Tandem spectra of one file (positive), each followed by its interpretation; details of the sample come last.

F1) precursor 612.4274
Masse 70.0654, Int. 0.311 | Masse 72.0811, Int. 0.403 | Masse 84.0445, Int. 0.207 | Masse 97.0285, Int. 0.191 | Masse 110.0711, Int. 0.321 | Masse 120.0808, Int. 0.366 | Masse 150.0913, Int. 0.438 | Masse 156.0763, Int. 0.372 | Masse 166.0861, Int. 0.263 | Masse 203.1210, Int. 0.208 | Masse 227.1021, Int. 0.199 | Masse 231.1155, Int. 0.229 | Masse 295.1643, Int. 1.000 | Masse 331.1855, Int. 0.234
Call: Small ions: 156.0763 C6H10N3O2+, 110.0711 C5H8N3+, 97.0285 C5H5O2+, 84.0445 C4H6NO+, 72.0811 C4H10N+, 70.0654 C4H8N+. Commonly read as 110.0711 (histidine immonium), 84.0445 (glutamate or glutamine fragment), 70.0654 (proline immonium), though other structures fit. It comes off at 0.6 min.

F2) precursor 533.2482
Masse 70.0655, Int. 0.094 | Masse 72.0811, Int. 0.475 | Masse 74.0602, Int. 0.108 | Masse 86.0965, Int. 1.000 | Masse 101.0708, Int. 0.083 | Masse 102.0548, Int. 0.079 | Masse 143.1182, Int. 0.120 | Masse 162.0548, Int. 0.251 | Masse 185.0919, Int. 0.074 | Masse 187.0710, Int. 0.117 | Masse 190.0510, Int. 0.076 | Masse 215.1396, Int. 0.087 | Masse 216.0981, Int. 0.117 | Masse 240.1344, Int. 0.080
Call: Small ions: 143.1182 C7H15N2O+, 102.0548 C4H8NO2+, 101.0708 C4H9N2O+, 86.0965 C5H12N+, 74.0602 C3H8NO+, 72.0811 C4H10N+, 70.0655 C4H8N+. Commonly read as 86.0965 (leucine or isoleucine immonium), though other structures fit. It comes off at 0.9 min.

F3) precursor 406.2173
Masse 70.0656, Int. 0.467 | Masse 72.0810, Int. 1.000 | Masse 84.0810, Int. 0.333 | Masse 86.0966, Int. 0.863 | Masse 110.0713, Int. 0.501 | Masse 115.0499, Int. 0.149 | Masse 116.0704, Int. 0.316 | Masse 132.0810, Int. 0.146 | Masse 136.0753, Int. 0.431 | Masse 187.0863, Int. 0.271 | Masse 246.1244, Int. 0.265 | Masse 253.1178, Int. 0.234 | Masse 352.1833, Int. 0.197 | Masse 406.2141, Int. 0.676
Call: Candidate ion formulas, none certain: C17H32N3O8+, score 0.08. Small ions: 132.0810 C9H10N+, 116.0704 C5H10NO2+, 115.0499 C4H7N2O2+, 86.0966 C5H12N+, 84.0810 C5H10N+, 72.0810 C4H10N+, 70.0656 C4H8N+. Commonly read as 86.0966 (leucine or isoleucine immonium), 84.0810 (lysine or pipecolate immonium), 70.0656 (proline immonium), though other structures fit. It comes off at 1.3 min.

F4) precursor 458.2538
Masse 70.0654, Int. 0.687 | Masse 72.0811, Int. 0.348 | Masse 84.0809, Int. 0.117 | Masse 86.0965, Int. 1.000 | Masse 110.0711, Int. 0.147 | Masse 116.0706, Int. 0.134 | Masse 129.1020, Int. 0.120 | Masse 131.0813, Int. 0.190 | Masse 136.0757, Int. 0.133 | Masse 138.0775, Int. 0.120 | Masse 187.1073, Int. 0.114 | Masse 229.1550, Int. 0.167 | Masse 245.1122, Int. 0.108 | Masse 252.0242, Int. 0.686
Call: Small ions: 136.0757 C8H10NO+, 131.0813 C5H11N2O2+, 116.0706 C5H10NO2+, 110.0711 C5H8N3+, 86.0965 C5H12N+, 84.0809 C5H10N+, 72.0811 C4H10N+, 70.0654 C4H8N+. Commonly read as 86.0965 (leucine or isoleucine immonium), 70.0654 (proline immonium), though other structures fit. It comes off at 1.7 min.

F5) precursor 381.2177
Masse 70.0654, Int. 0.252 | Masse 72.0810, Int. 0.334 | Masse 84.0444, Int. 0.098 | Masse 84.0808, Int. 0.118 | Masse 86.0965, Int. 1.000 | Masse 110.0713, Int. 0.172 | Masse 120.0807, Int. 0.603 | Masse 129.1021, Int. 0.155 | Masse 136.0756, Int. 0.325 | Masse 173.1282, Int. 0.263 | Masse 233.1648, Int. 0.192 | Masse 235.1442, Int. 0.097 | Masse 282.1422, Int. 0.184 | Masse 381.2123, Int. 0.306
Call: Candidate ion formulas, none certain: C23H29N2O3+, score 0.20. Small ions: 86.0965 C5H12N+, 84.0808 C5H10N+, 84.0444 C4H6NO+, 72.0810 C4H10N+, 70.0654 C4H8N+. Commonly read as 86.0965 (leucine or isoleucine immonium), 70.0654 (proline immonium), though other structures fit. It comes off at 1.9 min.

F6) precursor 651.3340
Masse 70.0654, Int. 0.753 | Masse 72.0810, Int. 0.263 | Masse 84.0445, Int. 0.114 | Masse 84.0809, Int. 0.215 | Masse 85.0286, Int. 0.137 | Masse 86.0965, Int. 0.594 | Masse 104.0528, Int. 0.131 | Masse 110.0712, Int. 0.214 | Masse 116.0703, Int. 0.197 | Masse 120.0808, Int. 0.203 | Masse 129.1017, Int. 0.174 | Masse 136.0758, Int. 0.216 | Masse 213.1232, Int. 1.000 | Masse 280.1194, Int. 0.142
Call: Candidate ion formulas, none certain: C29H51N2O14+, score 0.23. Small ions: 136.0758 C8H10NO+, 116.0703 C5H10NO2+, 110.0712 C5H8N3+, 86.0965 C5H12N+, 85.0286 C4H5O2+, 84.0809 C5H10N+, 84.0445 C4H6NO+, 72.0810 C4H10N+, 70.0654 C4H8N+. Commonly read as 136.0758 (tyrosine immonium), 110.0712 (histidine immonium), 86.0965 (leucine or isoleucine immonium), though other structures fit. It comes off at 1.9 min.

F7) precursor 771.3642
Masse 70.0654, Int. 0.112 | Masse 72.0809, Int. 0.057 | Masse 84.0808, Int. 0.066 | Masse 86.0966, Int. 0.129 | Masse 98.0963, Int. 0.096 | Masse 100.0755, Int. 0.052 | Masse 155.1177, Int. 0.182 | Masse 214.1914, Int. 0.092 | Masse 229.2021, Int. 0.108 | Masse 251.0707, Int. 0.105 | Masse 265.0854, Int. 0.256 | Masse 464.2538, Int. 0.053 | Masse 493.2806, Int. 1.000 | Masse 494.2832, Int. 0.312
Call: Small ions: 98.0963 C6H12N+, 86.0966 C5H12N+, 84.0808 C5H10N+, 72.0809 C4H10N+, 70.0654 C4H8N+. It comes off at 2.1 min.

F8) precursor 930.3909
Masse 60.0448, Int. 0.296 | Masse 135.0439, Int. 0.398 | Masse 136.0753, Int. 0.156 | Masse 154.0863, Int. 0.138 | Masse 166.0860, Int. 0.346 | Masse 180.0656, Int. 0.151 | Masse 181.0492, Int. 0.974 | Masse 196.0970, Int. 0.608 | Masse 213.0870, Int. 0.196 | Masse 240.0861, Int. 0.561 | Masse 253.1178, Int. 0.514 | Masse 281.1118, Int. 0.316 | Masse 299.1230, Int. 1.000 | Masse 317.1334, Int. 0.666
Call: Small ions: 154.0863 C8H12NO2+, 60.0448 C2H6NO+. It comes off at 2.1 min.

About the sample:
Sample origin: Mus musculus
Mass spectrometer: Q Exactive
Strain: C57BL/6N
Material: feces
Method: C18 UHPLC, Q Exactive, positive mode
Dataset: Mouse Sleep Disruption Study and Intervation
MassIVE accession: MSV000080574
